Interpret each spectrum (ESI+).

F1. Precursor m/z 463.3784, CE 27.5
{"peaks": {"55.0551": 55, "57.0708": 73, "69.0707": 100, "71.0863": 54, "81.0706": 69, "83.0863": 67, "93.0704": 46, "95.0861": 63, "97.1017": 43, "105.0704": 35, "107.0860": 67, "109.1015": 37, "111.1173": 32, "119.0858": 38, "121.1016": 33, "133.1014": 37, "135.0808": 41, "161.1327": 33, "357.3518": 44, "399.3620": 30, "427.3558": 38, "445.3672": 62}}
C29H51O4+; most likely C29H50O4 as [M+H]+. No structure assigned.
Annotated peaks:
  55.0551 C4H7+
  57.0708 C4H9+
  69.0707 C5H9+
  71.0863 C5H11+
  81.0706 C6H9+
  83.0863 C6H11+
  93.0704 C7H9+
  95.0861 C7H11+
  97.1017 C7H13+
  105.0704 C8H9+
  107.0860 C8H11+
  109.1015 C8H13+
  111.1173 C8H15+
  119.0858 C9H11+
  121.1016 C9H13+
  133.1014 C10H13+
  135.0808 C9H11O+
  161.1327 C12H17+
  357.3518 C26H45+
  399.3620 C28H47O+
  445.3672 C29H49O3+

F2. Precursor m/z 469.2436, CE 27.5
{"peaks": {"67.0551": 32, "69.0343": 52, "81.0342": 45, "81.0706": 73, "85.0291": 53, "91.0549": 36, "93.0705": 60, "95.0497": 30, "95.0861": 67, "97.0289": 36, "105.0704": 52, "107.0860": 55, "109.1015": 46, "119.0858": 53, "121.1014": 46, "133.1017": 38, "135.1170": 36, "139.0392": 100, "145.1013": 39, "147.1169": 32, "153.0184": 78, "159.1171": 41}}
C24H37O9+; most likely C24H36O9 as [M+H]+. No structure assigned.
Annotated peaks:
  67.0551 C5H7+
  69.0343 C4H5O+
  81.0342 C5H5O+
  81.0706 C6H9+
  85.0291 C4H5O2+
  91.0549 C7H7+
  93.0705 C7H9+
  95.0497 C6H7O+
  95.0861 C7H11+
  97.0289 C5H5O2+
  105.0704 C8H9+
  107.0860 C8H11+
  109.1015 C8H13+
  119.0858 C9H11+
  121.1014 C9H13+
  133.1017 C10H13+
  135.1170 C10H15+
  139.0392 C7H7O3+
  145.1013 C11H13+
  147.1169 C11H15+
  153.0184 C7H5O4+
  159.1171 C12H15+

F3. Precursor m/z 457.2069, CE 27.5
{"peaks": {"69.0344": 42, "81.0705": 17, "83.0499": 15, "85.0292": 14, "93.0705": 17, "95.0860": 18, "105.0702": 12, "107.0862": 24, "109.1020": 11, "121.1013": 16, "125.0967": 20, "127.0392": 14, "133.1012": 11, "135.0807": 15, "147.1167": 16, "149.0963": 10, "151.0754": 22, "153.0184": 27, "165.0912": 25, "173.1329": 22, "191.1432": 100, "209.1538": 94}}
C22H33O10+; most likely C22H32O10 as [M+H]+. No structure assigned.
Possible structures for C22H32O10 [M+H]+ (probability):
  CC1=CC(=O)CC(C)(C)C1C=CC(C)OC1OC(COC(=O)CC(=O)O)C(O)C(O)C1O (in silico), p=14%
  something else, p=86%
Annotated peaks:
  69.0344 C4H5O+
  81.0705 C6H9+
  83.0499 C5H7O+
  85.0292 C4H5O2+
  93.0705 C7H9+
  95.0860 C7H11+
  105.0702 C8H9+
  107.0862 C8H11+
  109.1020 C8H13+
  121.1013 C9H13+
  125.0967 C8H13O+
  127.0392 C6H7O3+
  133.1012 C10H13+
  135.0807 C9H11O+
  147.1167 C11H15+
  149.0963 C10H13O+
  151.0754 C9H11O2+
  153.0184 C7H5O4+
  165.0912 C10H13O2+
  173.1329 C13H17+
  191.1432 C13H19O+
  209.1538 C13H21O2+

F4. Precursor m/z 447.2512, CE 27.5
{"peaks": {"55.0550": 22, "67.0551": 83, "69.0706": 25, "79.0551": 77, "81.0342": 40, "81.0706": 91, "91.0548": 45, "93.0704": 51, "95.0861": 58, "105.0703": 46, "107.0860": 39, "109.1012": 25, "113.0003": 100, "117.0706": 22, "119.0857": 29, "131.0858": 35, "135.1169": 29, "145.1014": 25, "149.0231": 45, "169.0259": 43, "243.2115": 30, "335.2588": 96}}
Ion formula probably C22H40O7P+.
Possible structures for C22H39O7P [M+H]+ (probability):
  CCC=CCC=CCC=CCCCCCCCC(=O)OCC(O)COP(=O)(O)OC (in silico), p=17%
  something else, p=83%
Annotated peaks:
  55.0550 C4H7+
  67.0551 C5H7+
  69.0706 C5H9+
  79.0551 C6H7+
  81.0342 C5H5O+
  81.0706 C6H9+
  91.0548 C7H7+
  93.0704 C7H9+
  95.0861 C7H11+
  105.0703 C8H9+
  107.0860 C8H11+
  109.1012 C8H13+
  113.0003 CH6O4P+
  117.0706 C9H9+
  119.0857 C9H11+
  131.0858 C10H11+
  135.1169 C10H15+
  145.1014 C11H13+
  149.0231 C8H5O3+
  169.0259 C4H10O5P+
  243.2115 C18H27+
  335.2588 C21H35O3+

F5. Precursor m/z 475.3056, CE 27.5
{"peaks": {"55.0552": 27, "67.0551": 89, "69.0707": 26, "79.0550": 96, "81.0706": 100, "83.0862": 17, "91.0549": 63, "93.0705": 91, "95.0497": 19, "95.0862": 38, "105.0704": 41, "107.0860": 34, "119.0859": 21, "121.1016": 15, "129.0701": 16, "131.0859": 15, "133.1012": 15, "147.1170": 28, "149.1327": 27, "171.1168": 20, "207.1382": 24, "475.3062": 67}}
Ion formula probably C28H43O6+.
Annotated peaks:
  55.0552 C4H7+
  67.0551 C5H7+
  69.0707 C5H9+
  79.0550 C6H7+
  81.0706 C6H9+
  83.0862 C6H11+
  91.0549 C7H7+
  93.0705 C7H9+
  95.0497 C6H7O+
  95.0862 C7H11+
  105.0704 C8H9+
  107.0860 C8H11+
  119.0859 C9H11+
  121.1016 C9H13+
  129.0701 C10H9+
  131.0859 C10H11+
  133.1012 C10H13+
  147.1170 C11H15+
  149.1327 C11H17+
  171.1168 C13H15+
  207.1382 C13H19O2+
  475.3062 C28H43O6+ precursor

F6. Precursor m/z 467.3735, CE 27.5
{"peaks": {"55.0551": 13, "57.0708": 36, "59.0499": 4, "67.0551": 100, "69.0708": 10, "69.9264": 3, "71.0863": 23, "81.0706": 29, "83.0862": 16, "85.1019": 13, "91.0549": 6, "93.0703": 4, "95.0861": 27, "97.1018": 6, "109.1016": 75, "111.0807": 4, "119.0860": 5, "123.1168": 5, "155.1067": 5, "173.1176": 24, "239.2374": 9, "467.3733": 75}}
Ion formula probably C28H51O5+.
Annotated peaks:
  55.0551 C4H7+
  57.0708 C4H9+
  67.0551 C5H7+
  69.0708 C5H9+
  71.0863 C5H11+
  81.0706 C6H9+
  83.0862 C6H11+
  85.1019 C6H13+
  91.0549 C7H7+
  95.0861 C7H11+
  97.1018 C7H13+
  109.1016 C8H13+
  119.0860 C9H11+
  123.1168 C9H15+
  155.1067 C9H15O2+
  173.1176 C9H17O3+
  239.2374 C16H31O+
  467.3733 C28H51O5+ precursor

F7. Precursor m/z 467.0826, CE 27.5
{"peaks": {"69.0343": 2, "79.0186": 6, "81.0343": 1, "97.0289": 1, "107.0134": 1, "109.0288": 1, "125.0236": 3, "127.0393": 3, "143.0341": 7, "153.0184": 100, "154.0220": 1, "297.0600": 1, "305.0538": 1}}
Tentatively O=C(OCC1OC(OC(=O)c2cc(O)c(O)c(O)c2)C(O)C(O)C1O)c1cc(O)c(O)c(O)c1 or a related isomer (C20H20O14, [M+H-H2O]+).
Possible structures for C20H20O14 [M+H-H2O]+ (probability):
  Hamamelitannin, O=C(OCC1OC(O)C(O)(COC(=O)c2cc(O)c(O)c(O)c2)C1O)c1cc(O)c(O)c(O)c1, p=10%
  O=C(OCC1OC(O)C(OC(=O)c2cc(O)c(O)c(O)c2)C(O)C1O)c1cc(O)c(O)c(O)c1, p=9%
  O=C(OCC1OC(OC(=O)c2cc(O)c(O)c(O)c2)C(O)C(O)C1O)c1cc(O)c(O)c(O)c1, p=8%
  O=CC(O)C(O)C(OC(=O)c1cc(O)c(O)c(O)c1)C(O)COC(=O)c1cc(O)c(O)c(O)c1, p=6%
  O=C(OCC1OC(O)C(O)C(OC(=O)c2cc(O)c(O)c(O)c2)C1O)c1cc(O)c(O)c(O)c1, p=4%
  something else, p=63%
Annotated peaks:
  79.0186 C5H3O+
  143.0341 C6H7O4+
  153.0184 C7H5O4+

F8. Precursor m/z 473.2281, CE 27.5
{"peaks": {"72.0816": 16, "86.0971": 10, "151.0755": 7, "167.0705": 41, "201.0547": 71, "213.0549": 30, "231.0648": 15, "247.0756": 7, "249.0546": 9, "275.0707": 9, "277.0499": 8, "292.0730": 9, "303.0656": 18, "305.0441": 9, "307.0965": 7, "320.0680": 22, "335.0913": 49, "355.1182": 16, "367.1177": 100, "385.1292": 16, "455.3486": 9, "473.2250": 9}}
By mass alone: 167.0705 C9H11O3+.

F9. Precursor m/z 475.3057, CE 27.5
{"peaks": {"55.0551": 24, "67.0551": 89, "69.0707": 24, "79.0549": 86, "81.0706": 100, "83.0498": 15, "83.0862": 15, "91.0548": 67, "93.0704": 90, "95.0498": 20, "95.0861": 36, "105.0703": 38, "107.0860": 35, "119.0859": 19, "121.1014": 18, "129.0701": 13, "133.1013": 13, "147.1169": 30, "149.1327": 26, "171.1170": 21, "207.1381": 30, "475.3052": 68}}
Ion formula probably C28H43O6+.
Annotated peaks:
  55.0551 C4H7+
  67.0551 C5H7+
  69.0707 C5H9+
  79.0549 C6H7+
  81.0706 C6H9+
  83.0498 C5H7O+
  83.0862 C6H11+
  91.0548 C7H7+
  93.0704 C7H9+
  95.0498 C6H7O+
  95.0861 C7H11+
  105.0703 C8H9+
  107.0860 C8H11+
  119.0859 C9H11+
  121.1014 C9H13+
  129.0701 C10H9+
  133.1013 C10H13+
  147.1169 C11H15+
  149.1327 C11H17+
  171.1170 C13H15+
  207.1381 C13H19O2+
  475.3052 C28H43O6+ precursor

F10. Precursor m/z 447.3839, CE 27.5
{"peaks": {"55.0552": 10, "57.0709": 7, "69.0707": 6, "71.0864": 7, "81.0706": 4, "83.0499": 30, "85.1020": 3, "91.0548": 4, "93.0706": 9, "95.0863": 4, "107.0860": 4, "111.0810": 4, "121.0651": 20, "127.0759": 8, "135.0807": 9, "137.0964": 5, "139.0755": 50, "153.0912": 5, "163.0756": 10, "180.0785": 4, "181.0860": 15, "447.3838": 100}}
C29H51O3+; most likely C29H50O3 as [M+H]+. No structure assigned.
Possible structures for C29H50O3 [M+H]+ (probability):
  CC1=C(C)C(=O)C2(CCC(C)CCCC(C)CCCC(C)CCCC(C)C)OC2(C)C1=O, p=11%
  Tocopherylquinone, CC1=C(C)C(=O)C(CCC(C)(O)CCCC(C)CCCC(C)CCCC(C)C)=C(C)C1=O, p=8%
  CC1=C(C)C2=C(CCC(C)(CCCC(C)CCCC(C)CCCC(C)C)O2)C(C)(O)C1=O, p=5%
  something else, p=76%
Annotated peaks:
  55.0552 C4H7+
  57.0709 C4H9+
  69.0707 C5H9+
  71.0864 C5H11+
  81.0706 C6H9+
  83.0499 C5H7O+
  85.1020 C6H13+
  91.0548 C7H7+
  93.0706 C7H9+
  95.0863 C7H11+
  107.0860 C8H11+
  111.0810 C7H11O+
  121.0651 C8H9O+
  127.0759 C7H11O2+
  135.0807 C9H11O+
  137.0964 C9H13O+
  139.0755 C8H11O2+
  153.0912 C9H13O2+
  163.0756 C10H11O2+
  181.0860 C10H13O3+
  447.3838 C29H51O3+ precursor

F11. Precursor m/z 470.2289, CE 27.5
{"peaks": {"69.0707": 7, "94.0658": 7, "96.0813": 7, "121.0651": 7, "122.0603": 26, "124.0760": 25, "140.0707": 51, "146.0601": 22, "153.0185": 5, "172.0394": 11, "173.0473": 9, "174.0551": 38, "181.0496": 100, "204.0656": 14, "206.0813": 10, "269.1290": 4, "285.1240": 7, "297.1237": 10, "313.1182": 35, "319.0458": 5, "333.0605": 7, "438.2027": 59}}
Ion formula probably C25H32N3O6+.
Annotated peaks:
  69.0707 C5H9+
  94.0658 C6H8N+
  96.0813 C6H10N+
  121.0651 C8H9O+
  122.0603 C7H8NO+
  124.0760 C7H10NO+
  140.0707 C7H10NO2+
  146.0601 C9H8NO+
  153.0185 C7H5O4+
  172.0394 C10H6NO2+
  174.0551 C10H8NO2+
  181.0496 C9H9O4+
  204.0656 C11H10NO3+
  206.0813 C11H12NO3+
  269.1290 C16H17N2O2+
  285.1240 C16H17N2O3+
  297.1237 C17H17N2O3+
  313.1182 C17H17N2O4+
  438.2027 C24H28N3O5+

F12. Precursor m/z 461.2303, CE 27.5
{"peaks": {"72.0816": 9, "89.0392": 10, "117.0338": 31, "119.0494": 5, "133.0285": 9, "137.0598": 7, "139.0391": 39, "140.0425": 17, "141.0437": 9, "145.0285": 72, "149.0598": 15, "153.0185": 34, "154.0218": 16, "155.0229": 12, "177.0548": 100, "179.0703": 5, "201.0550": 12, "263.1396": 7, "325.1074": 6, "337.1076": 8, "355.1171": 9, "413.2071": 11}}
C24H33N2O7+; most likely C24H32N2O7 as [M+H]+. No structure assigned.
Possible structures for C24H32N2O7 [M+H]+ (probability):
  COc1cc(C(O)C(CO)Oc2ccc(C=CC(=O)NCCCCN)cc2OC)ccc1O (in silico), p=14%
  something else, p=86%
Annotated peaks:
  72.0816 C4H10N+
  89.0392 C7H5+
  117.0338 C8H5O+
  119.0494 C8H7O+
  133.0285 C8H5O2+
  137.0598 C8H9O2+
  139.0391 C7H7O3+
  145.0285 C9H5O2+
  149.0598 C9H9O2+
  153.0185 C7H5O4+
  177.0548 C10H9O3+
  179.0703 C10H11O3+
  201.0550 C12H9O3+
  263.1396 C14H19N2O3+
  413.2071 C23H29N2O5+

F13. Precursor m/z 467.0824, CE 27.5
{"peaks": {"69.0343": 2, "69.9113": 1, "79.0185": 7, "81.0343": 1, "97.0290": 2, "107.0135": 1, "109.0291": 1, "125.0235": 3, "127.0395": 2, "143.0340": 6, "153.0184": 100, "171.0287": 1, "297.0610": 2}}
Tentatively O=C(OCC1OC(OC(=O)c2cc(O)c(O)c(O)c2)C(O)C(O)C1O)c1cc(O)c(O)c(O)c1 or a related isomer (C20H20O14, [M+H-H2O]+). Class: Benzene and substituted derivatives.
Possible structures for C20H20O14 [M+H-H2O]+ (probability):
  Hamamelitannin, O=C(OCC1OC(O)C(O)(COC(=O)c2cc(O)c(O)c(O)c2)C1O)c1cc(O)c(O)c(O)c1, p=10%
  O=C(OCC1OC(O)C(OC(=O)c2cc(O)c(O)c(O)c2)C(O)C1O)c1cc(O)c(O)c(O)c1, p=9%
  O=C(OCC1OC(OC(=O)c2cc(O)c(O)c(O)c2)C(O)C(O)C1O)c1cc(O)c(O)c(O)c1, p=8%
  O=CC(O)C(O)C(OC(=O)c1cc(O)c(O)c(O)c1)C(O)COC(=O)c1cc(O)c(O)c(O)c1, p=6%
  O=C(OCC1OC(O)C(O)C(OC(=O)c2cc(O)c(O)c(O)c2)C1O)c1cc(O)c(O)c(O)c1, p=4%
  something else, p=63%
Annotated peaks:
  79.0185 C5H3O+
  143.0340 C6H7O4+
  153.0184 C7H5O4+

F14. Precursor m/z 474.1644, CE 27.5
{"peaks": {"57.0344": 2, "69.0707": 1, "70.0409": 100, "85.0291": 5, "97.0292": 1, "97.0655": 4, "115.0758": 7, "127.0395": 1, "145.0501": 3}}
Ion formula probably C20H29ClN3O8+.
Possible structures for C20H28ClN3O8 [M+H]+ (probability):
  CC(C)(CO)C(OC1OC(CO)C(O)C(O)C1O)C(Oc1ccc(Cl)cc1)n1cncn1 (in silico), p=14%
  CC(C)(COC1OC(CO)C(O)C(O)C1O)C(O)C(Oc1ccc(Cl)cc1)n1cncn1, p=7%
  something else, p=79%
Annotated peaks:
  85.0291 C4H5O2+
  97.0655 C6H9O+
  115.0758 C6H11O2+

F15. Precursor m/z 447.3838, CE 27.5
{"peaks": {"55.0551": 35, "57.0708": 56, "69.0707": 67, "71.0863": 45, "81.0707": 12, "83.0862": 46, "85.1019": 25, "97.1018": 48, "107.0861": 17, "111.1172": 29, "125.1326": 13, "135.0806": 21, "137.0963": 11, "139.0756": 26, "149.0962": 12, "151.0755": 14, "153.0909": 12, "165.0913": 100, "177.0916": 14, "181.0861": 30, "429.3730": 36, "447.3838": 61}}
Ion formula probably C29H51O3+. The call may need more than this one scan.
Possible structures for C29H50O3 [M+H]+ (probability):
  Tocopherylquinone, CC1=C(C)C(=O)C(CCC(C)(O)CCCC(C)CCCC(C)CCCC(C)C)=C(C)C1=O, p=21%
  Cc1c(O)c(C)c2c(c1CO)OC(C)(CCCC(C)CCCC(C)CCCC(C)C)CC2, p=10%
  Cc1c(C)c2c(c(C)c1O)CCC(C)(CCCC(C)CCCC(C)CCCC(C)(C)O)O2, p=4%
  CC1=C(C)C(C)(O)C(=O)C2=C1OC(C)(CCCC(C)CCCC(C)CCCC(C)C)CC2, p=3%
  CCCCCCCCCCCCCCCCC(C)(O)CCC1=C(C)C(=O)C(C)=C(C)C1=O, p=3%
  something else, p=59%
Annotated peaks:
  55.0551 C4H7+
  57.0708 C4H9+
  69.0707 C5H9+
  71.0863 C5H11+
  81.0707 C6H9+
  83.0862 C6H11+
  85.1019 C6H13+
  97.1018 C7H13+
  107.0861 C8H11+
  111.1172 C8H15+
  125.1326 C9H17+
  135.0806 C9H11O+
  137.0963 C9H13O+
  139.0756 C8H11O2+
  149.0962 C10H13O+
  151.0755 C9H11O2+
  153.0909 C9H13O2+
  165.0913 C10H13O2+
  177.0916 C11H13O2+
  181.0861 C10H13O3+
  429.3730 C29H49O2+
  447.3838 C29H51O3+ precursor

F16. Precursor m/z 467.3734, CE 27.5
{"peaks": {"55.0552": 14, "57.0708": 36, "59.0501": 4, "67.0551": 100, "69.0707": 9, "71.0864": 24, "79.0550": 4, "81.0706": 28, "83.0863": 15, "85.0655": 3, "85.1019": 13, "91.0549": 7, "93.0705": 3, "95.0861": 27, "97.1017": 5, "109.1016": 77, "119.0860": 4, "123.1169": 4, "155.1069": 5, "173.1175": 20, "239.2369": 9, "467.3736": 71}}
Ion formula probably C28H51O5+.
Annotated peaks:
  55.0552 C4H7+
  57.0708 C4H9+
  67.0551 C5H7+
  69.0707 C5H9+
  71.0864 C5H11+
  81.0706 C6H9+
  83.0863 C6H11+
  85.1019 C6H13+
  91.0549 C7H7+
  95.0861 C7H11+
  97.1017 C7H13+
  109.1016 C8H13+
  155.1069 C9H15O2+
  173.1175 C9H17O3+
  239.2369 C16H31O+
  467.3736 C28H51O5+ precursor

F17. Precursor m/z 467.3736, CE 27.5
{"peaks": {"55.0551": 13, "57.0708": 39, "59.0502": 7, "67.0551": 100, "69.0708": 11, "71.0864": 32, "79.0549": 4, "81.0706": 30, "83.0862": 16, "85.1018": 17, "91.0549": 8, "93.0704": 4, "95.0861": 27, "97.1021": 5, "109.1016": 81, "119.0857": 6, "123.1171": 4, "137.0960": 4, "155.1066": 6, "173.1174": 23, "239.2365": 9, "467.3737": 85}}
Ion formula probably C28H51O5+.
Annotated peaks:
  55.0551 C4H7+
  57.0708 C4H9+
  59.0502 C3H7O+
  67.0551 C5H7+
  69.0708 C5H9+
  71.0864 C5H11+
  79.0549 C6H7+
  81.0706 C6H9+
  83.0862 C6H11+
  85.1018 C6H13+
  91.0549 C7H7+
  95.0861 C7H11+
  97.1021 C7H13+
  109.1016 C8H13+
  119.0857 C9H11+
  123.1171 C9H15+
  137.0960 C9H13O+
  155.1066 C9H15O2+
  173.1174 C9H17O3+
  239.2365 C16H31O+
  467.3737 C28H51O5+ precursor

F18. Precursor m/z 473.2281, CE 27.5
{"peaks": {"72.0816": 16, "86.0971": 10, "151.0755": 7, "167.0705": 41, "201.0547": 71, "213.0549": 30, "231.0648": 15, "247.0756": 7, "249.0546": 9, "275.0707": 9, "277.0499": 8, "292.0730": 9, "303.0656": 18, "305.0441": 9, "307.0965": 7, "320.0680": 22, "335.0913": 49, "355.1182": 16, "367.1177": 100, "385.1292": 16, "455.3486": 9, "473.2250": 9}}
By mass alone: 167.0705 C9H11O3+.

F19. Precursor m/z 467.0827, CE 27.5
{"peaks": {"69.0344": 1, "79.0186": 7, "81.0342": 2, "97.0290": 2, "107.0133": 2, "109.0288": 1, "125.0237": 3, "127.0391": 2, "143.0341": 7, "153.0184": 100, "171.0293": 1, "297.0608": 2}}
Tentatively O=C(OCC1OC(OC(=O)c2cc(O)c(O)c(O)c2)C(O)C(O)C1O)c1cc(O)c(O)c(O)c1 or a related isomer (C20H20O14, [M+H-H2O]+).
Possible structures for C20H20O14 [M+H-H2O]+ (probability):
  Hamamelitannin, O=C(OCC1OC(O)C(O)(COC(=O)c2cc(O)c(O)c(O)c2)C1O)c1cc(O)c(O)c(O)c1, p=10%
  O=C(OCC1OC(O)C(OC(=O)c2cc(O)c(O)c(O)c2)C(O)C1O)c1cc(O)c(O)c(O)c1, p=9%
  O=C(OCC1OC(OC(=O)c2cc(O)c(O)c(O)c2)C(O)C(O)C1O)c1cc(O)c(O)c(O)c1, p=8%
  O=CC(O)C(O)C(OC(=O)c1cc(O)c(O)c(O)c1)C(O)COC(=O)c1cc(O)c(O)c(O)c1, p=6%
  O=C(OCC1OC(O)C(O)C(OC(=O)c2cc(O)c(O)c(O)c2)C1O)c1cc(O)c(O)c(O)c1, p=4%
  something else, p=63%
Annotated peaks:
  79.0186 C5H3O+
  143.0341 C6H7O4+
  153.0184 C7H5O4+

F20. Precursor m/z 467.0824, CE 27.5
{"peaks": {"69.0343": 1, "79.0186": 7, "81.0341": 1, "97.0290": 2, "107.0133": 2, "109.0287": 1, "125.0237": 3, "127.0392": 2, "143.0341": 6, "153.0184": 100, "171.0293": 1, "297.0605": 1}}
Tentatively O=C(OCC1OC(OC(=O)c2cc(O)c(O)c(O)c2)C(O)C(O)C1O)c1cc(O)c(O)c(O)c1 or a related isomer (C20H20O14, [M+H-H2O]+). Class: Benzene and substituted derivatives.
Possible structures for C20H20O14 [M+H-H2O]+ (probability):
  Hamamelitannin, O=C(OCC1OC(O)C(O)(COC(=O)c2cc(O)c(O)c(O)c2)C1O)c1cc(O)c(O)c(O)c1, p=10%
  O=C(OCC1OC(O)C(OC(=O)c2cc(O)c(O)c(O)c2)C(O)C1O)c1cc(O)c(O)c(O)c1, p=9%
  O=C(OCC1OC(OC(=O)c2cc(O)c(O)c(O)c2)C(O)C(O)C1O)c1cc(O)c(O)c(O)c1, p=8%
  O=CC(O)C(O)C(OC(=O)c1cc(O)c(O)c(O)c1)C(O)COC(=O)c1cc(O)c(O)c(O)c1, p=6%
  O=C(OCC1OC(O)C(O)C(OC(=O)c2cc(O)c(O)c(O)c2)C1O)c1cc(O)c(O)c(O)c1, p=4%
  something else, p=63%
Annotated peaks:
  79.0186 C5H3O+
  143.0341 C6H7O4+
  153.0184 C7H5O4+

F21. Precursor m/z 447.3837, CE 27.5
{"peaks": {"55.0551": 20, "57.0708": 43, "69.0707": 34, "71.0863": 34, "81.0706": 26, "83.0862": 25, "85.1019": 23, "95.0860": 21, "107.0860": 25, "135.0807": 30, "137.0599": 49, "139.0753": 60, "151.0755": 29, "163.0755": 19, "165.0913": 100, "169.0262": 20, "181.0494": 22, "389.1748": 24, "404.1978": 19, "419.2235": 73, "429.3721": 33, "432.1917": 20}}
Tentatively Tocopherylquinone, CC1=C(C)C(=O)C(CCC(C)(O)CCCC(C)CCCC(C)CCCC(C)C)=C(C)C1=O or a related isomer (C29H50O3, [M+H]+).
Possible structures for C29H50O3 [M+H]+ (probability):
  Tocopherylquinone, CC1=C(C)C(=O)C(CCC(C)(O)CCCC(C)CCCC(C)CCCC(C)C)=C(C)C1=O, p=40%
  CC1=C(C)C(=O)C2(CCC(C)CCCC(C)CCCC(C)CCCC(C)C)OC2(C)C1=O, p=17%
  CC1=C(C)C2=C(CCC(C)(CCCC(C)CCCC(C)CCCC(C)C)O2)C(C)(O)C1=O, p=10%
  CC1=C(C)C2(O)OC(C)(CCCC(C)CCCC(C)CCCC(C)C)CCC2=C(C)C1=O, p=7%
  CC1=C(C)C(C)(O)C(=O)C2=C1OC(C)(CCCC(C)CCCC(C)CCCC(C)C)CC2, p=5%
  something else, p=21%
Annotated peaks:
  55.0551 C4H7+
  57.0708 C4H9+
  69.0707 C5H9+
  71.0863 C5H11+
  81.0706 C6H9+
  83.0862 C6H11+
  85.1019 C6H13+
  95.0860 C7H11+
  107.0860 C8H11+
  135.0807 C9H11O+
  137.0599 C8H9O2+
  139.0753 C8H11O2+
  151.0755 C9H11O2+
  163.0755 C10H11O2+
  165.0913 C10H13O2+
  429.3721 C29H49O2+

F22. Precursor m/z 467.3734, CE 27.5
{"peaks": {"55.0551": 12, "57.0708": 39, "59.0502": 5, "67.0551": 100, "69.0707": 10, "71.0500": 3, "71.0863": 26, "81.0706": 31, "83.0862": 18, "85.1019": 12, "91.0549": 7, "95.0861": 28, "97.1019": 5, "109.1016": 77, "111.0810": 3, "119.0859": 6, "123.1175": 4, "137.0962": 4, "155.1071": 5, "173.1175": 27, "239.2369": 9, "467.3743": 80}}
Ion formula probably C28H51O5+.
Annotated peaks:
  55.0551 C4H7+
  57.0708 C4H9+
  59.0502 C3H7O+
  67.0551 C5H7+
  69.0707 C5H9+
  71.0863 C5H11+
  81.0706 C6H9+
  83.0862 C6H11+
  85.1019 C6H13+
  91.0549 C7H7+
  95.0861 C7H11+
  97.1019 C7H13+
  109.1016 C8H13+
  119.0859 C9H11+
  155.1071 C9H15O2+
  173.1175 C9H17O3+
  239.2369 C16H31O+
  467.3743 C28H51O5+ precursor

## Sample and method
Organism listed for the study: Calliandra haematocephala
Mass spectrometer: Q Exactive
Dataset: Reference metabolome of Calliandra haematocephala, several tissues, redundant spectra removed
